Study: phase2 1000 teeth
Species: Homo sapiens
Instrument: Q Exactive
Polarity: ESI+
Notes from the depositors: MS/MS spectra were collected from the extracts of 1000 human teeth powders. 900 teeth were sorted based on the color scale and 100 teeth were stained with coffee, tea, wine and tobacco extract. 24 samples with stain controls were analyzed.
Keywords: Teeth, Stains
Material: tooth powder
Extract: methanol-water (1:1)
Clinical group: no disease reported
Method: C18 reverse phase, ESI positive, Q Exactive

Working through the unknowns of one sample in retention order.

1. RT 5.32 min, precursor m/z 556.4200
81.070 7 C6H9+
84.081 5 C5H10N+
102.091 22 C5H12NO+
123.117 20 C9H15+
145.050 15 C6H9O4+
255.232 52 C16H31O2+
312.289 100 C19H38NO2+
556.421 43 C31H58NO7+ (precursor)
ID: Ion C31H58NO7+, likely [M+H]+ of C31H57NO7; structure open. (p = 0.80).
Candidates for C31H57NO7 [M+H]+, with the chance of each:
- CCCCCCCCCCCCCC(=O)OCCN1C(C)(C)CC(OC(=O)CCC(=O)OCCO)CC1(C)C (in silico) 0.18
- not listed 0.82

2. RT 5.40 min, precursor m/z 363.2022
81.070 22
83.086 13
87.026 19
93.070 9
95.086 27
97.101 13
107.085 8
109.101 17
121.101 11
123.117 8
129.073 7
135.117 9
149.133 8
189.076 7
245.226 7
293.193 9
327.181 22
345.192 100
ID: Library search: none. Formula candidates: C17H31O8+ 0.48; C18H27N4O4+ 0.46. Precursor loses H2O to 345.192, 2 H2O to 327.181. Small ions: 149.133 C11H17+, 135.117 C10H15+, 123.117 C9H15+, 121.101 C9H13+, 109.101 C8H13+, 107.085 C8H11+, 97.101 C7H13+, 95.086 C7H11+, 93.070 C7H9+, 83.086 C6H11+, 81.070 C6H9+.

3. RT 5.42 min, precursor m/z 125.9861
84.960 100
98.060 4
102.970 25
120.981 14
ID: Probably not a sample metabolite as such: calcium adduct ion, CaC3H4NO2+. (p = 0.65)

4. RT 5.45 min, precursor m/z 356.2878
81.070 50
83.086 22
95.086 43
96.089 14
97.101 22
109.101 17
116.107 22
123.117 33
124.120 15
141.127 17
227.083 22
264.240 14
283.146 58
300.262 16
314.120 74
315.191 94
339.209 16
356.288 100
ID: Composition C21H39O4+; not identified further. What was isolated is the M+1 isotope of that ion.

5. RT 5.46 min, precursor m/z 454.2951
85.101 8 C6H13+
89.060 54
133.086 30
177.112 9
189.128 27 C13H17O+
217.123 6 C14H17O2+
231.175 61 C16H23O+
241.159 4 C17H21O+
245.118 6 C15H17O3+
259.169 80 C17H23O2+
283.175 13
287.164 100 C18H23O3+
366.219 20 C24H30O3+•
436.254 4
437.348 11
ID: Ion C28H40NO4+, likely [M+NH4]+ of C28H36O4; structure open. (p = 0.86)

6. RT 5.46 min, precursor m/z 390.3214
81.070 21 C6H9+
83.086 12 C6H11+
85.101 6 C6H13+
95.086 24 C7H11+
97.101 14 C7H13+
109.101 12 C8H13+
111.117 6 C8H15+
123.117 8 C9H15+
133.101 5 C10H13+
137.133 6 C10H17+
155.143 20 C10H19O+
161.133 4 C12H17+
245.227 12 C18H29+
263.237 12 C18H31O+
281.247 8 C18H33O2+
299.258 15 C18H35O3+
355.285 100 C21H39O4+
ID: Probably MG 18:1;O, C21H40O5, as [M+NH4]+. (p = 0.74)

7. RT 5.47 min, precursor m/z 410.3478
85.101 18 C6H13+
89.060 100
133.086 62
151.097 5 C6H15O4+
177.112 11
239.149 32 C10H23O6+
243.232 5
342.210 6
393.321 25 C21H45O6+
ID: Tentatively 2-[2-[2-[2-(2-undecoxyethoxy)ethoxy]ethoxy]ethoxy]ethanol, CCCCCCCCCCCOCCOCCOCCOCCOCCO or a related isomer (C21H44O6, [M+NH4]+). Likely class: Organooxygen compounds. (p = 0.66).
Candidates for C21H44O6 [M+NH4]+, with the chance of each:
- 2-[2-[2-[2-(2-undecoxyethoxy)ethoxy]ethoxy]ethoxy]ethanol, CCCCCCCCCCCOCCOCCOCCOCCOCCO 0.66
- CC(C)CCCCCCCCOCCOCCOCCOCCOCCO 0.05
- not listed 0.29

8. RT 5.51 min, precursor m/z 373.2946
81.070 90 C6H9+
83.086 38 C6H11+
95.086 79 C7H11+
97.101 31 C7H13+
107.086 24 C8H11+
109.101 61 C8H13+
119.086 22 C9H11+
121.101 35 C9H13+
123.117 36 C9H15+
133.101 30 C10H13+
135.117 23 C10H15+
149.133 27 C11H17+
161.133 24 C12H17+
163.148 27 C12H19+
245.226 79 C18H29+
263.237 100 C18H31O+
337.273 46 C21H37O3+
355.285 83 C21H39O4+
ID: Tentatively the lipid MG 18:1;O (C21H40O5, [M+H]+). (p = 0.69)

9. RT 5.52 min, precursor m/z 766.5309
85.101 18 C6H13+
87.044 29 C4H7O2+
89.060 100 C4H9O2+
121.065 15 C8H9O+
131.070 10 C6H11O3+
133.086 75 C6H13O3+
147.081 12 C10H11O+
149.096 7 C10H13O+
163.111 4 C11H15O+
165.091 7 C10H13O2+
175.096 5 C8H15O4+
177.112 18 C8H17O4+
193.123 4 C12H17O2+
247.206 27 C17H27O+
273.222 4 C19H29O+
291.232 31 C19H31O2+
335.258 5 C21H35O3+
766.537 5 C39H76NO13+ (precursor)
ID: Tentatively CCCCCCCCCc1ccc(OCCOCCOCCOCCOCCOCCOCCOCCOCCOCCOCCOCCO)cc1 or a related isomer (C39H72O13, [M+NH4]+). (p = 0.52).
Candidates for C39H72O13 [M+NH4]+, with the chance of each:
- CCCCCCCCCc1ccc(OCCOCCOCCOCCOCCOCCOCCOCCOCCOCCOCCOCCO)cc1 0.33
- CCCCCCC(C)(C)c1ccc(OCCOCCOCCOCCOCCOCCOCCOCCOCCOCCOCCOCCO)cc1 0.04
- not listed 0.63

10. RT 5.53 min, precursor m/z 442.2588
83.049 20 C5H7O+
85.029 11 C4H5O2+
89.060 20
95.049 36 C6H7O+
107.086 7 C8H11+
111.044 11 C6H7O2+
113.060 6 C6H9O2+
119.086 74 C9H11+
129.055 13 C6H9O3+
133.065 16 C9H9O+
133.086 14
135.081 15 C9H11O+
164.016 16
177.112 4
263.128 100 C15H19O4+
397.202 9 C24H29O5+
ID: Ion formula probably C26H36NO5+. Another ion of the same compound would help confirm this. (p = 0.68)

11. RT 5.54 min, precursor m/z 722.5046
85.101 17 C6H13+
87.044 24 C4H7O2+
89.060 100 C4H9O2+
121.065 17 C8H9O+
131.070 9 C6H11O3+
133.086 67 C6H13O3+
135.080 5 C9H11O+
147.080 10 C10H11O+
149.097 6 C10H13O+
163.112 5 C11H15O+
165.091 8 C10H13O2+
175.097 6 C8H15O4+
177.112 20 C8H17O4+
247.206 27 C17H27O+
291.232 35 C19H31O2+
335.260 5 C21H35O3+
705.476 5 C37H69O12+
722.506 4 C37H72NO12+ (precursor)
ID: Tentatively CCCCCCCCCc1ccc(OCCOCCOCCOCCOCCOCCOCCOCCOCCOCCOCCO)cc1 or a related isomer (C37H68O12, [M+NH4]+). (p = 0.52).
Candidates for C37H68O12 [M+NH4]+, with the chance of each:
- CCCCCCCCCc1ccc(OCCOCCOCCOCCOCCOCCOCCOCCOCCOCCOCCO)cc1 0.37
- CCCCCCC(C)(C)c1ccc(OCCOCCOCCOCCOCCOCCOCCOCCOCCOCCOCCO)cc1 0.11
- CCC(C)CCC(CC)c1ccc(OCCOCCOCCOCCOCCOCCOCCOCCOCCOCCOCCO)cc1 0.06
- not listed 0.46

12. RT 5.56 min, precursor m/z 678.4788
85.101 19 C6H13+
87.044 20 C4H7O2+
89.060 100 C4H9O2+
121.065 18 C8H9O+
131.070 8 C6H11O3+
133.086 74 C6H13O3+
135.080 5 C9H11O+
147.080 12 C10H11O+
149.096 8 C10H13O+
163.112 6 C11H15O+
165.091 11 C10H13O2+
177.112 21 C8H17O4+
209.117 5 C12H17O3+
247.206 27 C17H27O+
291.232 39 C19H31O2+
335.258 5 C21H35O3+
661.451 7 C35H65O11+
678.483 6 C35H68NO11+ (precursor)
ID: Tentatively CCCCCCCCCc1ccc(OCCOCCOCCOCCOCCOCCOCCOCCOCCOCCO)cc1 or a related isomer (C35H64O11, [M+NH4]+). (p = 0.52).
Candidates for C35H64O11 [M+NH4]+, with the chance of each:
- CCCCCCCCCc1ccc(OCCOCCOCCOCCOCCOCCOCCOCCOCCOCCO)cc1 0.18
- CCCCCCC(C)(C)c1ccc(OCCOCCOCCOCCOCCOCCOCCOCCOCCOCCO)cc1 0.14
- CC(C)CC(C)CC(C)c1ccc(OCCOCCOCCOCCOCCOCCOCCOCCOCCOCCO)cc1 0.06
- not listed 0.62

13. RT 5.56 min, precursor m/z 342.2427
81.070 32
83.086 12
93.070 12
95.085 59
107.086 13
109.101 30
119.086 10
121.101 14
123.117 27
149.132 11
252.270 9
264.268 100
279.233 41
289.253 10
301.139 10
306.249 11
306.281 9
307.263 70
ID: Ion formula probably C22H32NO2+. A better scan would help confirm this.

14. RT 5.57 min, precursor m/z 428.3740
95.086 4 C7H11+
119.086 9 C9H11+
133.065 17 C9H9O+
133.101 5 C10H13+
263.128 9
285.174 10
303.184 9
309.279 100 C20H37O2+
428.373 35 C25H50NO4+ (precursor)
ID: Ion C25H50NO4+, likely [M]+ of C25H50NO4; structure open. (p = 0.73).
Candidates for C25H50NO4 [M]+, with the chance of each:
- CCCCCCCCC=CCCCCCCCC(=O)OCC[N+](C)(CCO)CCO 0.10
- not listed 0.90

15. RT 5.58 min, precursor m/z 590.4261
85.101 22 C6H13+
87.044 15 C4H7O2+
89.060 100
119.086 8 C9H11+
121.065 29 C8H9O+
131.070 6 C6H11O3+
133.086 73
135.080 5 C9H11O+
147.080 13 C10H11O+
149.096 5 C10H13O+
165.091 21 C10H13O2+
177.112 19
209.117 7 C12H17O3+
247.206 27 C17H27O+
291.232 43 C19H31O2+
335.258 7
447.259 9 C22H39O9+
573.400 16 C31H57O9+
ID: Tentatively CCCCCCCCCc1ccc(OCCOCCOCCOCCOCCOCCOCCOCCO)cc1 or a related isomer (C31H56O9, [M+NH4]+). (p = 0.52).
Candidates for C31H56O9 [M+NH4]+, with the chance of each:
- CCCCCCCCCc1ccc(OCCOCCOCCOCCOCCOCCOCCOCCO)cc1 0.30
- CCCCCCC(C)(C)c1ccc(OCCOCCOCCOCCOCCOCCOCCOCCO)cc1 0.20
- not listed 0.50
